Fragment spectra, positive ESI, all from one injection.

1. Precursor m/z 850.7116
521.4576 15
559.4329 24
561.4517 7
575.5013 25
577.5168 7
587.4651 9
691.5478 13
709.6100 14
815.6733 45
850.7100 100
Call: Best ion formula, uncertain: C51H96NO8+. Eluted at 8.0 min.
Assigned peaks: 850.7100: C51H96NO8+ (precursor); 815.6733: C51H91O7+ (loss of H2O + NH3); 691.5478: C42H75O7+ (loss of C9H21NO); 577.5168: C37H69O4+; 575.5013: C37H67O4+; 561.4517: C35H61O5+; 521.4576: C33H61O4+

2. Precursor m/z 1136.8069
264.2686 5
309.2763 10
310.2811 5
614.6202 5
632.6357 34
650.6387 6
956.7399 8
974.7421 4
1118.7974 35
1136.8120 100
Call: C60H114NO18+; most likely C60H113NO18 as [M+H]+. No structure assigned. Class: Sphingolipids. Eluted at 8.0 min.
Ranked candidates for C60H113NO18 [M+H]+: 0.23 CCCCCCCCCCCCCC=CC(O)C(COC1OC(COC2OC(CO)C(OC3OC(CO)C(O)C(O)C3O)C(O)C2O)C(O)C(O)C1O)NC(=O)CCCCCCCCCCCCCCCCCCCCCCC; 0.12 CCCCCCCCCCCCCC=CC(O)C(COC1OC(CO)C(O)C(OC2OC(CO)C(O)C(O)C2O)C1OC1OC(CO)C(O)C(O)C1O)NC(=O)CCCCCCCCCCCCCCCCCCCCCCC; 0.12 CCCCCCCCCCCCCC=CC(O)C(COC1OC(CO)C(OC2OC(CO)C(OC3OC(CO)C(O)C(O)C3O)C(O)C2O)C(O)C1O)NC(=O)CCCCCCCCCCCCCCCCCCCCCCC; 0.05 iGb3Cer d18:1/24:0, CCCCCCCCCCCCCC=CC(O)C(COC1OC(CO)C(OC2OC(CO)C(O)C(OC3OC(CO)C(O)C(O)C3O)C2O)C(O)C1O)NC(=O)CCCCCCCCCCCCCCCCCCCCCCC; 0.48 not listed
Assigned peaks: 1136.8120: C60H114NO18+ (precursor); 1118.7974: C60H112NO17+ (loss of H2O); 956.7399: C54H102NO12+ (loss of C6H12O6); 632.6357: C42H82NO2+; 264.2686: C18H34N+

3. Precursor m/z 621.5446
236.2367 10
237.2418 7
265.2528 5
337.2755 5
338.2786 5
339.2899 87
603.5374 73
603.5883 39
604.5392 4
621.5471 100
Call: Best ion formula, uncertain: C39H73O5+. Eluted at 8.0 min.
Assigned peaks: 621.5471: C39H73O5+ (precursor); 603.5374: C39H71O4+ (loss of H2O); 339.2899: C21H39O3+; 337.2755: C21H37O3+; 265.2528: C18H33O+

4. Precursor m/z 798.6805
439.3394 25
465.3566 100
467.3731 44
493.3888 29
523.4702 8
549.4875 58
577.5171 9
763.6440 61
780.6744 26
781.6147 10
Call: Best ion formula, uncertain: C47H92NO8+. A better scan would help confirm this. Eluted at 8.0 min.
Assigned peaks: 780.6744: C47H90NO7+ (loss of H2O); 763.6440: C47H87O7+ (loss of H2O + NH3); 577.5171: C37H69O4+; 549.4875: C35H65O4+; 523.4702: C33H63O4+; 467.3731: C28H51O5+; 439.3394: C26H47O5+

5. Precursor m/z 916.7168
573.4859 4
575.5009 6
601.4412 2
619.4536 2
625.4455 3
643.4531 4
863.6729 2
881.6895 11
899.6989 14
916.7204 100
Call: Best ion formula, uncertain: C55H98NO9+. Eluted at 8.0 min.
Assigned peaks: 916.7204: C55H98NO9+ (precursor); 899.6989: C55H95O9+ (loss of NH3); 881.6895: C55H93O8+ (loss of H2O + NH3); 863.6729: C55H91O7+ (loss of 2 H2O + NH3); 643.4531: C39H63O7+; 619.4536: C37H63O7+; 575.5009: C37H67O4+; 573.4859: C37H65O4+

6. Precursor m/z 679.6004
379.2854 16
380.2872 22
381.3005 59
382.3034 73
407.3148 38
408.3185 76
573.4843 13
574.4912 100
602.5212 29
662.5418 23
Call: Best ion formula, uncertain: C41H79N2O5+. Another ion of the same compound would help confirm this. Eluted at 8.0 min.

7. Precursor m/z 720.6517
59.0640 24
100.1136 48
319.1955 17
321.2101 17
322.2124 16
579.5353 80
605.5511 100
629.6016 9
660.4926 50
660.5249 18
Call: Best ion formula, uncertain: C45H86NO5+. Eluted at 8.1 min.
Assigned peaks: 605.5511: C39H73O4+ (loss of C6H13NO); 579.5353: C37H71O4+ (loss of C8H15NO)

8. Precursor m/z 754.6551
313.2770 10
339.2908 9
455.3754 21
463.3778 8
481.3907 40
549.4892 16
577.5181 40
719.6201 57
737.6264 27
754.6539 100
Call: Best ion formula, uncertain: C45H88NO7+. Eluted at 8.1 min.
Assigned peaks: 754.6539: C45H88NO7+ (precursor); 737.6264: C45H85O7+ (loss of NH3); 719.6201: C45H83O6+ (loss of H2O + NH3); 577.5181: C37H69O4+ (loss of C8H19NO3); 549.4892: C35H65O4+; 481.3907: C29H53O5+; 455.3754: C27H51O5+; 339.2908: C21H39O3+

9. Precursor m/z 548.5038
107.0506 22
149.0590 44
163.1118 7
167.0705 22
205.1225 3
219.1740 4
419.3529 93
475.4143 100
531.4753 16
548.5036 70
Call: Likely Irganox 1076, CCCCCCCCCCCCCCCCCCOC(=O)CCc1cc(C(C)(C)C)c(O)c(C(C)(C)C)c1 or a close isomer (C35H62O3, [M+NH4]+). Class: Fatty Acyls. Eluted at 8.1 min.
Ranked candidates for C35H62O3 [M+NH4]+: 0.39 Irganox 1076, CCCCCCCCCCCCCCCCCCOC(=O)CCc1cc(C(C)(C)C)c(O)c(C(C)(C)C)c1; 0.03 octadecyl 3-(2,3-ditert-butyl-4-hydroxyphenyl)propanoate, CCCCCCCCCCCCCCCCCCOC(=O)CCc1ccc(O)c(C(C)(C)C)c1C(C)(C)C; 0.58 not listed
Assigned peaks: 548.5036: C35H66NO3+ (precursor); 531.4753: C35H63O3+ (loss of NH3); 475.4143: C31H55O3+ (loss of C4H11N); 419.3529: C27H47O3+ (loss of C8H19N); 219.1740: C15H23O+; 167.0705: C9H11O3+; 163.1118: C11H15O+; 149.0590: C9H9O2+; 107.0506: C7H7O+

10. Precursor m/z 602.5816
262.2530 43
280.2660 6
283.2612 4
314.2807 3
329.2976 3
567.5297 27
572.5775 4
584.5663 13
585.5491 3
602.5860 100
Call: A weak lead: Cer 40:2;O2, C40H77NO3, [M+H-H2O]+. Eluted at 8.1 min.
Assigned peaks: 602.5860: C40H76NO2+ (precursor); 572.5775: C39H74NO+ (loss of CH2O); 283.2612: C18H35O2+; 280.2660: C18H34NO+; 262.2530: C18H32N+

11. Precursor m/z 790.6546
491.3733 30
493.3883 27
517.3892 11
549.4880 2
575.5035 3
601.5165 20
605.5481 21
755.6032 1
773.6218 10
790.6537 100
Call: Best ion formula, uncertain: C48H88NO7+. Eluted at 8.2 min.
Assigned peaks: 790.6537: C48H88NO7+ (precursor); 605.5481: C39H73O4+ (loss of C9H15NO3); 601.5165: C39H69O4+ (loss of C9H19NO3); 575.5035: C37H67O4+; 549.4880: C35H65O4+; 517.3892: C32H53O5+; 493.3883: C30H53O5+; 491.3733: C30H51O5+

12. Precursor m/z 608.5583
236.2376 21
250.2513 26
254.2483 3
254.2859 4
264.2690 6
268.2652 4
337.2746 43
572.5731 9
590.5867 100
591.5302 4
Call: Ion formula C38H74NO4+; adduct and structure open. Eluted at 8.2 min.

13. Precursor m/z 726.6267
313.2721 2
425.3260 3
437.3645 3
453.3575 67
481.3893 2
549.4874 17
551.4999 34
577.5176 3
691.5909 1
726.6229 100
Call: Best ion formula, uncertain: C43H84NO7+. Eluted at 8.2 min.
Assigned peaks: 726.6229: C43H84NO7+ (precursor); 577.5176: C37H69O4+ (loss of C6H15NO3); 551.4999: C35H67O4+ (loss of C8H17NO3); 549.4874: C35H65O4+ (loss of C8H19NO3); 453.3575: C27H49O5+; 437.3645: C27H49O4+; 425.3260: C25H45O5+

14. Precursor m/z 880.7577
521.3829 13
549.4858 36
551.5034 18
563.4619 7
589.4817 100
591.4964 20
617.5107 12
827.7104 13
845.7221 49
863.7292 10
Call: Best ion formula, uncertain: C53H102NO8+. Class: Glycerolipids. Eluted at 8.2 min.
Assigned peaks: 863.7292: C53H99O8+ (loss of NH3); 845.7221: C53H97O7+ (loss of H2O + NH3); 827.7104: C53H95O6+ (loss of 2 H2O + NH3); 591.4964: C37H67O5+; 551.5034: C35H67O4+; 549.4858: C35H65O4+

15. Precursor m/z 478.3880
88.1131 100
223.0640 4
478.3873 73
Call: Best ion formula, uncertain: C29H52NO4+. Class: Steroids and steroid derivatives. A better scan would help confirm this. Eluted at 8.2 min.
Assigned peaks: 478.3873: C29H52NO4+ (precursor); 88.1131: C5H14N+

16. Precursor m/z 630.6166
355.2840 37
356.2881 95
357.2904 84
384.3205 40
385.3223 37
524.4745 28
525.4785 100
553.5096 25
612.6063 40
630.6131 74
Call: Best ion formula, uncertain: C42H80NO2+. Much of the strong signal is not assigned to this ion. Eluted at 8.2 min.

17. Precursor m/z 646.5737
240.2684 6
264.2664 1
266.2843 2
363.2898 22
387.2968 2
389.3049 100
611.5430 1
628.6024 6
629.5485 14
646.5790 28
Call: Best ion formula, uncertain: C41H76NO4+. Eluted at 8.2 min.
Assigned peaks: 646.5790: C41H76NO4+ (precursor); 629.5485: C41H73O4+ (loss of NH3); 389.3049: C25H41O3+; 363.2898: C23H39O3+; 240.2684: C16H34N+

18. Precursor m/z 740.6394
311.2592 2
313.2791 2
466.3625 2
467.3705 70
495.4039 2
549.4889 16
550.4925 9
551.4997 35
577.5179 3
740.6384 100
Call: Best ion formula, uncertain: C44H86NO7+. Eluted at 8.2 min.
Assigned peaks: 740.6384: C44H86NO7+ (precursor); 551.4997: C35H67O4+ (loss of C9H19NO3); 549.4889: C35H65O4+ (loss of C9H21NO3); 467.3705: C28H51O5+

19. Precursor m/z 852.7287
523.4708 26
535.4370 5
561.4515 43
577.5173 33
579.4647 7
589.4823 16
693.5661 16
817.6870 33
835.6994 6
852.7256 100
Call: Best ion formula, uncertain: C51H98NO8+. Class: Glycerolipids. Eluted at 8.3 min.
Assigned peaks: 852.7256: C51H98NO8+ (precursor); 835.6994: C51H95O8+ (loss of NH3); 817.6870: C51H93O7+ (loss of H2O + NH3); 693.5661: C42H77O7+ (loss of C9H21NO); 579.4647: C35H63O6+; 577.5173: C37H69O4+; 535.4370: C33H59O5+; 523.4708: C33H63O4+

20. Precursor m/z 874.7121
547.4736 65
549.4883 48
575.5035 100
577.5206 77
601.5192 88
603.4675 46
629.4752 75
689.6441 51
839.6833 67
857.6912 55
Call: Ion formula C53H96NO8+; adduct and structure open. Class: Glycerolipids. A better scan would help confirm this. Eluted at 8.3 min.
Assigned peaks: 857.6912: C53H93O8+ (loss of NH3); 839.6833: C53H91O7+ (loss of H2O + NH3); 689.6441: C45H85O4+ (loss of C8H11NO4); 629.4752: C39H65O6+; 603.4675: C37H63O6+; 601.5192: C39H69O4+; 577.5206: C37H69O4+; 575.5035: C37H67O4+; 549.4883: C35H65O4+; 547.4736: C35H63O4+

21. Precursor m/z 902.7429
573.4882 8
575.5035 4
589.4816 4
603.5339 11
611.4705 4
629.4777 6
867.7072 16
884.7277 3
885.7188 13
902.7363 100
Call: Neutral losses: NH3 to 885.7188, H2O + NH3 to 867.7072. Eluted at 8.3 min.

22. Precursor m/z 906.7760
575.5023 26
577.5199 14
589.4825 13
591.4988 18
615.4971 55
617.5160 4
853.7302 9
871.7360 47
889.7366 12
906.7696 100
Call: Ion formula C55H104NO8+; adduct and structure open. Class: Glycerolipids. Eluted at 8.3 min.
Assigned peaks: 906.7696: C55H104NO8+ (precursor); 871.7360: C55H99O7+ (loss of H2O + NH3); 853.7302: C55H97O6+ (loss of 2 H2O + NH3); 617.5160: C39H69O5+; 591.4988: C37H67O5+; 589.4825: C37H65O5+; 577.5199: C37H69O4+; 575.5023: C37H67O4+

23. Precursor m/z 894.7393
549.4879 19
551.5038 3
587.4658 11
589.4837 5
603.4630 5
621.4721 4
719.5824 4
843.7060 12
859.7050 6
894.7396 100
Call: Neutral losses: H2O + NH3 to 859.7050. Eluted at 8.3 min.

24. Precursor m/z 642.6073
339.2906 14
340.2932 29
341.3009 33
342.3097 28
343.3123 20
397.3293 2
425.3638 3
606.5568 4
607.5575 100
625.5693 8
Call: Ion formula C39H80NO5+; adduct and structure open. Eluted at 8.4 min.

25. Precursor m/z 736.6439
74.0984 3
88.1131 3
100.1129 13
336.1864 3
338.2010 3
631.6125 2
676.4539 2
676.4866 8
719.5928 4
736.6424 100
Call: Best ion formula, uncertain: C45H86NO6+. Eluted at 8.4 min.

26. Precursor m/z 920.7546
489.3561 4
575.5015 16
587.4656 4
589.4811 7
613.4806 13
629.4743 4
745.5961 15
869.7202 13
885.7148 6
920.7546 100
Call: Best ion formula, uncertain: C55H102NO9+. Eluted at 8.4 min.
Assigned peaks: 920.7546: C55H102NO9+ (precursor); 885.7148: C55H97O8+ (loss of H2O + NH3); 745.5961: C46H81O7+ (loss of C9H21NO2); 589.4811: C37H65O5+; 587.4656: C37H63O5+; 575.5015: C37H67O4+

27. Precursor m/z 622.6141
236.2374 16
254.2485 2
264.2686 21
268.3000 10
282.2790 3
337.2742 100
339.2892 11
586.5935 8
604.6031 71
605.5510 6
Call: C40H80NO3+; most likely C40H79NO3 as [M+H]+. No structure assigned. Class: Sphingolipids. A better scan would help confirm this. Eluted at 8.4 min.
Assigned peaks: 604.6031: C40H78NO2+ (loss of H2O); 586.5935: C40H76NO+ (loss of 2 H2O); 339.2892: C21H39O3+; 337.2742: C21H37O3+; 268.3000: C18H38N+; 264.2686: C18H34N+; 236.2374: C16H30N+

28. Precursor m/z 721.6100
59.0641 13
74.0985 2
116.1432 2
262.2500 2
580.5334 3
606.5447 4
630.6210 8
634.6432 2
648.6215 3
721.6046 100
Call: Ion formula C43H81N2O6+; adduct and structure open. Another ion of the same compound would help confirm this. Eluted at 8.5 min.
Assigned peaks: 721.6046: C43H81N2O6+ (precursor); 630.6210: C42H80NO2+ (loss of CHNO4); 606.5447: C38H72NO4+ (loss of C5H9NO2); 580.5334: C36H70NO4+ (loss of C7H11NO2); 116.1432: C7H18N+

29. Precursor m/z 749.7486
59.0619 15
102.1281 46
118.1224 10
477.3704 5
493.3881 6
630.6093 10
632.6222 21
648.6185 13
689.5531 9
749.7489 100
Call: Small ions: 118.1224 C6H16NO+, 102.1281 C6H16N+. Eluted at 8.5 min.

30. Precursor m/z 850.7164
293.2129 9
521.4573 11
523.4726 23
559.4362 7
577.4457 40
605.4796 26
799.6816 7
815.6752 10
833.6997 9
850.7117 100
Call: Best ion formula, uncertain: C51H96NO8+. Eluted at 8.5 min.
Assigned peaks: 850.7117: C51H96NO8+ (precursor); 815.6752: C51H91O7+ (loss of H2O + NH3); 605.4796: C37H65O6+; 577.4457: C35H61O6+; 523.4726: C33H63O4+; 521.4573: C33H61O4+; 293.2129: C18H29O3+

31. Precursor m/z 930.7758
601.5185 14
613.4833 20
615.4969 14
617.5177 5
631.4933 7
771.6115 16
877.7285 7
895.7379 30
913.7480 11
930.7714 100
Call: C57H104NO8+; most likely C57H100O8 as [M+NH4]+. No structure assigned. Class: Glycerolipids. Eluted at 8.5 min.
Assigned peaks: 930.7714: C57H104NO8+ (precursor); 913.7480: C57H101O8+ (loss of NH3); 895.7379: C57H99O7+ (loss of H2O + NH3); 877.7285: C57H97O6+ (loss of 2 H2O + NH3); 771.6115: C48H83O7+ (loss of C9H21NO); 631.4933: C39H67O6+; 617.5177: C39H69O5+; 615.4969: C39H67O5+; 613.4833: C39H65O5+; 601.5185: C39H69O4+

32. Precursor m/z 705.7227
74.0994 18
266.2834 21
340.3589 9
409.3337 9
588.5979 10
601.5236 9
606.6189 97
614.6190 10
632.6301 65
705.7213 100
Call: Candidate ion formulas, none certain: C46H93N2O2+ (score 0.30, explains 57%). Eluted at 8.5 min.

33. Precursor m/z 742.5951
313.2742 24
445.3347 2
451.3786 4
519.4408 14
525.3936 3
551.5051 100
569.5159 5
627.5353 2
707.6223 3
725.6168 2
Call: Candidate ion formulas, none certain: C46H80NO6+ (score 0.48, explains 87%). Eluted at 8.5 min.

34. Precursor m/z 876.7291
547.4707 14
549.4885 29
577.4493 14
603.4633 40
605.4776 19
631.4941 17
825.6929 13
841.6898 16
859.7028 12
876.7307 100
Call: Best ion formula, uncertain: C53H98NO8+. Eluted at 8.5 min.
Assigned peaks: 876.7307: C53H98NO8+ (precursor); 859.7028: C53H95O8+ (loss of NH3); 841.6898: C53H93O7+ (loss of H2O + NH3); 631.4941: C39H67O6+; 605.4776: C37H65O6+; 603.4633: C37H63O6+; 577.4493: C35H61O6+; 549.4885: C35H65O4+; 547.4707: C35H63O4+

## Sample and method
Method: positive ion mode
Run type: pooled QC
Data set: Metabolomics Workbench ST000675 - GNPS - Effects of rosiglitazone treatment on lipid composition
Tags: Metabolomics Workbench, ST000675, MS analysis
MassIVE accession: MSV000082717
